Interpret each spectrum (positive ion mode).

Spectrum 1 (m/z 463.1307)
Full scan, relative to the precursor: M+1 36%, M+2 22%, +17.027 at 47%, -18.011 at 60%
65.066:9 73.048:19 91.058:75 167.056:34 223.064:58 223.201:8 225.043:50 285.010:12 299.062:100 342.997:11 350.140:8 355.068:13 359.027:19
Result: Ion formula probably C23H22F3N2O3S+. Class: Organooxygen compounds. Observed at 3.2 min.
Annotated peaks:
- 91.058: C4H11S+
- 299.062: C16H13NO3S+•

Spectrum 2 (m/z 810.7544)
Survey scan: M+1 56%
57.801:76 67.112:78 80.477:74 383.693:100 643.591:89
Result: Ion formula probably C50H100NO6+. A better scan would help confirm this. Some main peaks are unassigned, so the spectrum may be mixed. Observed at 3.7 min.

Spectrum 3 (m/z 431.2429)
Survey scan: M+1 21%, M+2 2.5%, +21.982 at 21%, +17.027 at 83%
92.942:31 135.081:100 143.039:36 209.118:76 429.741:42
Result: Ion formula probably C25H35O6+. Observed at 3.7 min.
Annotated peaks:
- 135.081: C9H11O+
- 209.118: C12H17O3+

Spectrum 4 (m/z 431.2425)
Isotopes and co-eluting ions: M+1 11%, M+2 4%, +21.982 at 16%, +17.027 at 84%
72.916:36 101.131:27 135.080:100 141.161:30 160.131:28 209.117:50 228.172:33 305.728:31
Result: Ion formula C25H35O6+; adduct and structure open. A better scan would help confirm this. Observed at 4.5 min.
Annotated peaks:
- 135.080: C9H11O+
- 209.117: C12H17O3+

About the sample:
Source: Homo sapiens
Instrument: Thermo Scientific Q Exactive Orbitrap
Sample: treatment: intracerebroventricular transplantation of allogeneic neural stem cells; time: 12 months after transplantation; material: cerebrospinal fluid; clinical group: secondary progressive multiple sclerosis; method: lipidomics positive mode; time group: FU12
Title: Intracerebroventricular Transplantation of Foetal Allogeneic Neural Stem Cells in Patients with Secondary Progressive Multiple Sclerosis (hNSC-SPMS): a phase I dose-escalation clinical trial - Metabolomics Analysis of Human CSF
